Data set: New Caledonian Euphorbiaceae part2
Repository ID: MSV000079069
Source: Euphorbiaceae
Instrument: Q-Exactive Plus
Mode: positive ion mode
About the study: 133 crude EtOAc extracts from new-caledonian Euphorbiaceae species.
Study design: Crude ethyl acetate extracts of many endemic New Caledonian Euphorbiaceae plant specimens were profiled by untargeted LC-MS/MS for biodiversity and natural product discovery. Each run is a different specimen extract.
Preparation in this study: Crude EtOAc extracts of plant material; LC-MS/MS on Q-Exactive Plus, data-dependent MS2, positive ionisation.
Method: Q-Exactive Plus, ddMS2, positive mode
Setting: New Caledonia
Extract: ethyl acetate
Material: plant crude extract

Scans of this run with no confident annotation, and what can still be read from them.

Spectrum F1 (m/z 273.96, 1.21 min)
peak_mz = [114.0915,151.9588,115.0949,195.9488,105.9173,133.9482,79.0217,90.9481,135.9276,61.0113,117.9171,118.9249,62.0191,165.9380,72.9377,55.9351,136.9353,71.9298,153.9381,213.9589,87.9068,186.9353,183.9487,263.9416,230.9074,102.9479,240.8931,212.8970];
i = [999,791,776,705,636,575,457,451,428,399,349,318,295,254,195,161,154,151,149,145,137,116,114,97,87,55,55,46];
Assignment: Likely inorganic or metal-containing ion. (p = 0.80)

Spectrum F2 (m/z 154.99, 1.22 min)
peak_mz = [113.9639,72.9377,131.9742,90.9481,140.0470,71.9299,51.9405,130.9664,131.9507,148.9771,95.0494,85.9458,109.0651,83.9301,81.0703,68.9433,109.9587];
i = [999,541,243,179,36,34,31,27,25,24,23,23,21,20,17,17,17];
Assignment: Likely inorganic or metal-containing ion. (p = 0.80)

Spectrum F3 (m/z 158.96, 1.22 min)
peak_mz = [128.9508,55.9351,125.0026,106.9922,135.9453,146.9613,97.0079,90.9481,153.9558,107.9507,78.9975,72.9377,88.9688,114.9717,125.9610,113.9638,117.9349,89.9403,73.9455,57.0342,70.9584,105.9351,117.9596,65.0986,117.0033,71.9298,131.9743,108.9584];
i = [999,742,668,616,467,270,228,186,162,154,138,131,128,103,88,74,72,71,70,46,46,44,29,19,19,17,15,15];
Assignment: Likely inorganic or metal-containing ion. (p = 0.80)

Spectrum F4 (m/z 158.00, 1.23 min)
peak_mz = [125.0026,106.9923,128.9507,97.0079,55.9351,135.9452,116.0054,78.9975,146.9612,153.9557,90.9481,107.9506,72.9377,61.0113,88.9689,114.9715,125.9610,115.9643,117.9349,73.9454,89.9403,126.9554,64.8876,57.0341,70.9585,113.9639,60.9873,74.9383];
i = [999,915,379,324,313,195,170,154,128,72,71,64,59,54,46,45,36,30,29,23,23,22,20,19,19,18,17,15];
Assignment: Likely inorganic or metal-containing ion. (p = 0.80)

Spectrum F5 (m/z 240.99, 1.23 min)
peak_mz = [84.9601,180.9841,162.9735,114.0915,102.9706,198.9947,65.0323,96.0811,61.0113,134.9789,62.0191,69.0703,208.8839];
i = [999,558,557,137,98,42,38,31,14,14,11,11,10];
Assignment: Likely inorganic or metal-containing ion. This scan alone may not settle the call. (p = 0.78)

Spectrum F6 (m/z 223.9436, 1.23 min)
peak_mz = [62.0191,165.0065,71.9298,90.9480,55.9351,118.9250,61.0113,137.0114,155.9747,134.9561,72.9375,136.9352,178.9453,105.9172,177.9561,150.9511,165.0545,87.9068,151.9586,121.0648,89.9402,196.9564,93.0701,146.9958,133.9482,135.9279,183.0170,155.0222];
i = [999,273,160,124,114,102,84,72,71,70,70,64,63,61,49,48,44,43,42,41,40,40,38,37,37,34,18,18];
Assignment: Likely inorganic or metal-containing ion. (p = 0.80)

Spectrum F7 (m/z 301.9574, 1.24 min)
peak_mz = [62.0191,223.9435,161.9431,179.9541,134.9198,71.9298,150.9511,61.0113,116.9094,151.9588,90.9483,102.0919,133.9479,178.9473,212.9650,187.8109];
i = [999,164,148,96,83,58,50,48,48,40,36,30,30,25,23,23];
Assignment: Likely inorganic or metal-containing ion. (p = 0.80)

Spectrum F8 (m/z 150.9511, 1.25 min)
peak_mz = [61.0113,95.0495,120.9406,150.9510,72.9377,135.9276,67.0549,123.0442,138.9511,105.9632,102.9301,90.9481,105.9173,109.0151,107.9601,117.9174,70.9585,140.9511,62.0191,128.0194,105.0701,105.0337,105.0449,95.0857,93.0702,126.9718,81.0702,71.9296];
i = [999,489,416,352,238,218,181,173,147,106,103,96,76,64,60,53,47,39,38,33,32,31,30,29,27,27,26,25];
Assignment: Likely inorganic or metal-containing ion. (p = 0.80)

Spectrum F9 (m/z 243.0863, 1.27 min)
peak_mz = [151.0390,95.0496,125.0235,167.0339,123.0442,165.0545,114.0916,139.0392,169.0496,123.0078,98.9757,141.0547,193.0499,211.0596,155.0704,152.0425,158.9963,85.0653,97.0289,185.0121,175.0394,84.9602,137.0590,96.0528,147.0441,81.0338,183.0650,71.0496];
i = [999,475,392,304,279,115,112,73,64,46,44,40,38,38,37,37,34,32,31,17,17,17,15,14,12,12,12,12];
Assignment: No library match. No confident formula. Fragments with one fitting formula: 169.0496 C8H9O4+, 139.0392 C7H7O3+, 125.0235 C6H5O3+, 123.0442 C7H7O2+, 95.0496 C6H7O+.

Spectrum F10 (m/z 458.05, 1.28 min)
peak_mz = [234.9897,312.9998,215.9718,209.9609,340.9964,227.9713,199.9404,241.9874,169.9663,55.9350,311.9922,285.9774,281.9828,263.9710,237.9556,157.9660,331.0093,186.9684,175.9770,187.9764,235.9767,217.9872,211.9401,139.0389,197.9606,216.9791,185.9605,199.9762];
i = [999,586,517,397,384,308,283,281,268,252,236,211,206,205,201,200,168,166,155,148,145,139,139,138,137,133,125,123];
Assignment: Likely inorganic or metal-containing ion. (p = 0.65)

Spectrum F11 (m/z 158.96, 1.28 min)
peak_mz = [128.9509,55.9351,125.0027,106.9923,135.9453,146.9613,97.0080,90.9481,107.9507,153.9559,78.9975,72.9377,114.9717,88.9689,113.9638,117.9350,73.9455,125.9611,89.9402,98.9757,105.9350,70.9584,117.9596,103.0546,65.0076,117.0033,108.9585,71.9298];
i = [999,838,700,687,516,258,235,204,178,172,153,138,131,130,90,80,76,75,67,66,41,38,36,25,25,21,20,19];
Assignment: Likely inorganic or metal-containing ion. (p = 0.80)

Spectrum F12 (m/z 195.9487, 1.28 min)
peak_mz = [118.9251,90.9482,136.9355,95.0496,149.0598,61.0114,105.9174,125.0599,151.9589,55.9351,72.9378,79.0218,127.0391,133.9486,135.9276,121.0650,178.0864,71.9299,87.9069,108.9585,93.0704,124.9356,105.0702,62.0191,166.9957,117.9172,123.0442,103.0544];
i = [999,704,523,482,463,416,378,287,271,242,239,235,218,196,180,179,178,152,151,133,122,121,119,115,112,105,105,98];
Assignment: Likely inorganic or metal-containing ion. (p = 0.80)

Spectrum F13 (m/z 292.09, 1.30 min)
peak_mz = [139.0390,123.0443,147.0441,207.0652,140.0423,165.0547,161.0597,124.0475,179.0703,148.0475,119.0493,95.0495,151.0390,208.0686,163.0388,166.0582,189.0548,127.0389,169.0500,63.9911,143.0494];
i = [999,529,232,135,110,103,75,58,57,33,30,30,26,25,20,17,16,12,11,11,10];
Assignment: [M+H]+ of C15H14O6, probably epicatechin, Oc1cc(O)c2c(c1)OC(c1ccc(O)c(O)c1)C(O)C2. Likely class: Flavonoids. What was isolated is the M+1 isotope of that ion. (p = 0.77)

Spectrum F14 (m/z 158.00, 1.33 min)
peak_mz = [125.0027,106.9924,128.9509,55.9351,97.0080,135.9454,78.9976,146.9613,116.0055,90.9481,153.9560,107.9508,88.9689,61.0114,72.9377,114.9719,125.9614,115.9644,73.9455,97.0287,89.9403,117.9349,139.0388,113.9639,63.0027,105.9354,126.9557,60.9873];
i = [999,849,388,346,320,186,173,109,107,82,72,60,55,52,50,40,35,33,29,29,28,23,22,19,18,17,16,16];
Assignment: Likely inorganic or metal-containing ion. (p = 0.80)

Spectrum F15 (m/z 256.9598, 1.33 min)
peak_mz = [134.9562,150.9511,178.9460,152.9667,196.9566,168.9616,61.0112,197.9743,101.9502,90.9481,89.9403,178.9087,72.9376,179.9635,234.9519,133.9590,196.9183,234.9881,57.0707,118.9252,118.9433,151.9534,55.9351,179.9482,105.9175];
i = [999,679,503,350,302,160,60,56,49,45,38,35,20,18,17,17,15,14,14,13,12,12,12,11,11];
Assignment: Likely inorganic or metal-containing ion. (p = 0.80)

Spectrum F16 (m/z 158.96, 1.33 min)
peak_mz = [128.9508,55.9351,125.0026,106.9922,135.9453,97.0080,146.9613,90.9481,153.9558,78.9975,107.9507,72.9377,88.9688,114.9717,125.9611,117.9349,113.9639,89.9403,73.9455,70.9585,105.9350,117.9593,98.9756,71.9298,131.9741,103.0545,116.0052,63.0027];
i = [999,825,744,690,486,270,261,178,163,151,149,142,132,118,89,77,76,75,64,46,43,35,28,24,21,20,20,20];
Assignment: Likely inorganic or metal-containing ion. (p = 0.80)

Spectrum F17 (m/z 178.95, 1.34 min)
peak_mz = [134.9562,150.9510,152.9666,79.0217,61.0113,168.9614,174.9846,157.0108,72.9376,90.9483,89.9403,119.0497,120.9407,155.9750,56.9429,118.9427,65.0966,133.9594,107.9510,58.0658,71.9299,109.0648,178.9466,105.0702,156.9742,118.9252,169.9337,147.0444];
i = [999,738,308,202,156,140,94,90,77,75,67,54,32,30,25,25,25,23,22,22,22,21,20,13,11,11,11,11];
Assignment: Likely inorganic or metal-containing ion. (p = 0.80)

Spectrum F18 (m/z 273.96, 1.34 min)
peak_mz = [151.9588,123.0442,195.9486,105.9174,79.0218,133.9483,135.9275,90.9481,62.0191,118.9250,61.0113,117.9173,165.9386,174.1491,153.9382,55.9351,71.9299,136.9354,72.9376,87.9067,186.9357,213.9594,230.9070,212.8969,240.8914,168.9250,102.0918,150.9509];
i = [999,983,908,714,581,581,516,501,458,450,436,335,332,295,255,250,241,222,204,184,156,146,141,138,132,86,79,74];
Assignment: Likely inorganic or metal-containing ion. (p = 0.80)

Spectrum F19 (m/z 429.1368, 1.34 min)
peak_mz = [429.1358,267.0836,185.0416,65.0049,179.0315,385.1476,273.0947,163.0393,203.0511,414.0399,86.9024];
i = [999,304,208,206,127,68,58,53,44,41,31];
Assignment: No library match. No confident formula.
